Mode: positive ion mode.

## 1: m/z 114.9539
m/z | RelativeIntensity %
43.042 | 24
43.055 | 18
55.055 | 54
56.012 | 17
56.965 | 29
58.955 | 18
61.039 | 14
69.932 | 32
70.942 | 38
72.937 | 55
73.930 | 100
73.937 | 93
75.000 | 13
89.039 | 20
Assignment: Reads as inorganic or metal-containing ion.

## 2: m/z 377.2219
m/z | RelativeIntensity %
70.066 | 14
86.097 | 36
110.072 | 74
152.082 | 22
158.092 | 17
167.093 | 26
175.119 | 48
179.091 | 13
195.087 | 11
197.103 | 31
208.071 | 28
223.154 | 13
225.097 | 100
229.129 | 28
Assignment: Low-mass fragments fit 158.092 C6H12N3O2+, 86.097 C5H12N+. No confident formula. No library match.

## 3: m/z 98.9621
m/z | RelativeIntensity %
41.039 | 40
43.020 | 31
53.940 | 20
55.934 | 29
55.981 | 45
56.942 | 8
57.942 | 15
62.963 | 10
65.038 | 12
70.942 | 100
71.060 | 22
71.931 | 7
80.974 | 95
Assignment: Reads as inorganic or metal-containing ion.

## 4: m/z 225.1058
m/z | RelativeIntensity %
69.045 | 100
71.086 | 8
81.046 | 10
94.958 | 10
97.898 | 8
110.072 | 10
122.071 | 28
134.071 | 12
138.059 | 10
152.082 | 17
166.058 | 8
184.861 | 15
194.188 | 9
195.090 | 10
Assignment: Low-mass fragments fit 71.086 C5H11+, 69.045 C3H5N2+. No confident formula. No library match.

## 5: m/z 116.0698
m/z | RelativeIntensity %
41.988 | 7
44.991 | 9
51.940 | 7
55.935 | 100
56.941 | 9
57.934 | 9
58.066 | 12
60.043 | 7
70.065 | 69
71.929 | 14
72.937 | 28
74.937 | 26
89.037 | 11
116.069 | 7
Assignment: Composition C5H10NO2+; not identified further. Some main peaks are unassigned, so the spectrum may be mixed.

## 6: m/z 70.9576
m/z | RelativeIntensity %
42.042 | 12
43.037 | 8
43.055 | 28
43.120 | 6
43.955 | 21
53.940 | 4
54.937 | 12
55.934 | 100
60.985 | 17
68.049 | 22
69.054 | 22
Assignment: Reads as inorganic or metal-containing ion.

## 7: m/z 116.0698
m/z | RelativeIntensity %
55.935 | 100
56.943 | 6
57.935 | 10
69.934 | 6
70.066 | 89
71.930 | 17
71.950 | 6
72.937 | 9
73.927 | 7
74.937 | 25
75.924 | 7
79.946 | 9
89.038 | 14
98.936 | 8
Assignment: Composition C5H10NO2+; not identified further. Some main peaks are unassigned, so the spectrum may be mixed.

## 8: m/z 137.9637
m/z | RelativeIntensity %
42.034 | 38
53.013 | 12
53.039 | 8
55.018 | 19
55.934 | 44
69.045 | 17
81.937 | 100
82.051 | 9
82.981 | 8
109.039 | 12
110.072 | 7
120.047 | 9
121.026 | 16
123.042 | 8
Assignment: No confident formula. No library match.

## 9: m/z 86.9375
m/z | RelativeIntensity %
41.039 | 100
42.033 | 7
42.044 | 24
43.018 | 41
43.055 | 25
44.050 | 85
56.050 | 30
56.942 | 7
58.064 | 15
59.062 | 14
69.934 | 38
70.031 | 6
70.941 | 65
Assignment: No confident formula. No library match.

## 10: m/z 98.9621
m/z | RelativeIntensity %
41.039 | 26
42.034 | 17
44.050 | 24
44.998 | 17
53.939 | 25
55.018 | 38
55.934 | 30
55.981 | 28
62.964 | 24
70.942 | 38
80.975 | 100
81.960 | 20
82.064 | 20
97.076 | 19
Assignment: Reads as inorganic or metal-containing ion.

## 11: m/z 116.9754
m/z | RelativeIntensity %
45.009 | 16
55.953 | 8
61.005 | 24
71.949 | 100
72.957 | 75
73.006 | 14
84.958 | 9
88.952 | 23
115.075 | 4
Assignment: Reads as inorganic or metal-containing ion.

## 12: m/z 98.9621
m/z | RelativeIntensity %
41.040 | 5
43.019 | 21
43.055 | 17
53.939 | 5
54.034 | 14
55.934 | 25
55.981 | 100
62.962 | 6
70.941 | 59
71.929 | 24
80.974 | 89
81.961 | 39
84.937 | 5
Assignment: Reads as inorganic or metal-containing ion.

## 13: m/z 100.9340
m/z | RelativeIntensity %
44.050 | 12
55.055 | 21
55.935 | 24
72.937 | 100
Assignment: No confident formula. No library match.

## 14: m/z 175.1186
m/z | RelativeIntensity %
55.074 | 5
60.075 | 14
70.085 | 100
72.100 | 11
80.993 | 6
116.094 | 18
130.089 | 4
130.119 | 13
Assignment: Composition C6H15N4O2+; not identified further. This scan alone may not settle the call. Some main peaks are unassigned, so the spectrum may be mixed.

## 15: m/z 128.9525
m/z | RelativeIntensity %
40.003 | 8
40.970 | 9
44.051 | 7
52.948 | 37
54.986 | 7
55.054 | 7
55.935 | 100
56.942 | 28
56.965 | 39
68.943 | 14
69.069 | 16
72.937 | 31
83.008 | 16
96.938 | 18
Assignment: Reads as inorganic or metal-containing ion.

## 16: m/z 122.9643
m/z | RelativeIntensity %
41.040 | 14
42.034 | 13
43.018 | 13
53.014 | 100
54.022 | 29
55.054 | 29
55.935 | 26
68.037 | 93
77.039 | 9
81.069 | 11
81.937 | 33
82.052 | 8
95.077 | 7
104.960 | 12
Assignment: No confident formula. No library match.

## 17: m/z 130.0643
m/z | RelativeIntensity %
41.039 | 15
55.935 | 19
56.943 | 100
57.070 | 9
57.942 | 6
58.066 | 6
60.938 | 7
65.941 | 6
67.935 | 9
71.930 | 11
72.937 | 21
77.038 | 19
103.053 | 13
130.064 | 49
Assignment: Ion formula probably C9H8N+. Possibly formed in the source. Some main peaks are unassigned, so the spectrum may be mixed.

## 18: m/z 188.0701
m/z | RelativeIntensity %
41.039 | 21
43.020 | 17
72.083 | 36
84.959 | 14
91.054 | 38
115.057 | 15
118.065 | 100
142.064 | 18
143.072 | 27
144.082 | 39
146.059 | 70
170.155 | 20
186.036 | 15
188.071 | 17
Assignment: Composition C11H10NO2+; not identified further.

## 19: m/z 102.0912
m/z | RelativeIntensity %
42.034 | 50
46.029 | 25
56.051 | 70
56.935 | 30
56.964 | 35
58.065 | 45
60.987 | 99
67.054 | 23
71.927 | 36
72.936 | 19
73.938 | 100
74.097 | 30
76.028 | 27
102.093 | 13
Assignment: Ion formula probably C5H12NO+. Some main peaks are unassigned, so the spectrum may be mixed.

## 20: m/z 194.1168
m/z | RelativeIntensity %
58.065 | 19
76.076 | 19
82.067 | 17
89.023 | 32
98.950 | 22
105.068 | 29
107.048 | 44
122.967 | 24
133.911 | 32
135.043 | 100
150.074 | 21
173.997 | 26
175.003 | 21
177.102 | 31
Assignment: Ion C11H16NO2+, likely [M+H]+ of C11H15NO2; structure open. Some main peaks are unassigned, so the spectrum may be mixed.

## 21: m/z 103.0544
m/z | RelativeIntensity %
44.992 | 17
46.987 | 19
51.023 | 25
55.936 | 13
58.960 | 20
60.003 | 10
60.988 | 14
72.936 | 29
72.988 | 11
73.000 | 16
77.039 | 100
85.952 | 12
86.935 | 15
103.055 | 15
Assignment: Ion formula probably C8H7+. The call may need more than this one scan. Some main peaks are unassigned, so the spectrum may be mixed.

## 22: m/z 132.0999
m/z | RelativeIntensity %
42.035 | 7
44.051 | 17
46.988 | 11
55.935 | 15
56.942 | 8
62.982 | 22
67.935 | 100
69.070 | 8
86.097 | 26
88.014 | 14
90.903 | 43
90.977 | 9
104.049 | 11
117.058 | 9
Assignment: Low-mass fragments fit 69.070 C5H9+. No confident formula. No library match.

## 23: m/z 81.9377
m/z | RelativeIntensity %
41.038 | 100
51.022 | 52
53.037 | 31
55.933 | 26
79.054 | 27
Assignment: No confident formula. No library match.

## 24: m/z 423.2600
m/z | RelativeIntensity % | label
70.066 | 98 | C4H8N+
86.095 | 22 | 
88.075 | 22 | C4H10NO+
100.110 | 19 | 
116.069 | 30 | 
126.053 | 23 | C4H6N4O+•
153.962 | 17 | 
183.149 | 54 | C10H19N2O+
211.143 | 60 | C11H19N2O2+
213.123 | 85 | C10H17N2O3+
247.098 | 23 | 
302.115 | 22 | 
310.175 | 100 | C15H24N3O4+
311.175 | 29 | C19H23N2O2+
Assignment: Ion formula probably C21H35N4O5+.

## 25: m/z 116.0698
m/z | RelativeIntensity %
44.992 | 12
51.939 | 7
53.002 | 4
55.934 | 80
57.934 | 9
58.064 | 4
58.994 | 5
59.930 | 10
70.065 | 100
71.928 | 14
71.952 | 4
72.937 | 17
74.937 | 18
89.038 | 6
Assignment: [M+H]+ of C5H9NO2, probably Proline, O=C(O)C1CCCN1. Some main peaks are unassigned, so the spectrum may be mixed.

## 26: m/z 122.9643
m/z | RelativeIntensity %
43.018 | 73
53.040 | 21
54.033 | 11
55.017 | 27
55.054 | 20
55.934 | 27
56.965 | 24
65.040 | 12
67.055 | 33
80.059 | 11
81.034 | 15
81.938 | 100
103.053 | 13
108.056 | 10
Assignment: Probably not a sample metabolite as such: iron adduct ion, FeC3H3N2+.

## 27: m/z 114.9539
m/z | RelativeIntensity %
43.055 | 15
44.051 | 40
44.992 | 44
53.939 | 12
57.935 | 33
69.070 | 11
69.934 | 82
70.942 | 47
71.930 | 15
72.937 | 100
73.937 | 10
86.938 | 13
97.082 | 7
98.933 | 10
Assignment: Reads as inorganic or metal-containing ion.

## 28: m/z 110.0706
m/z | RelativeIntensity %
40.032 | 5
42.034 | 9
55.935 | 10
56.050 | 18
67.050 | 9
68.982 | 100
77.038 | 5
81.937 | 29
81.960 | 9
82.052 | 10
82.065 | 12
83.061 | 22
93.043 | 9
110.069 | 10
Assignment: Ion formula probably C5H8N3+. The call may need more than this one scan. Some main peaks are unassigned, so the spectrum may be mixed.

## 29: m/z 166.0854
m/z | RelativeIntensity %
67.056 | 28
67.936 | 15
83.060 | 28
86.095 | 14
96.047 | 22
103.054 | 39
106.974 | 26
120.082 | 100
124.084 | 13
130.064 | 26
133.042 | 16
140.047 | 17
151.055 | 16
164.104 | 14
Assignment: Ion formula probably C9H12NO2+. Some main peaks are unassigned, so the spectrum may be mixed.

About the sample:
Organism or sample type: Homo sapiens
Mass spectrometer: 6545 Q-TOF LC/MS
Study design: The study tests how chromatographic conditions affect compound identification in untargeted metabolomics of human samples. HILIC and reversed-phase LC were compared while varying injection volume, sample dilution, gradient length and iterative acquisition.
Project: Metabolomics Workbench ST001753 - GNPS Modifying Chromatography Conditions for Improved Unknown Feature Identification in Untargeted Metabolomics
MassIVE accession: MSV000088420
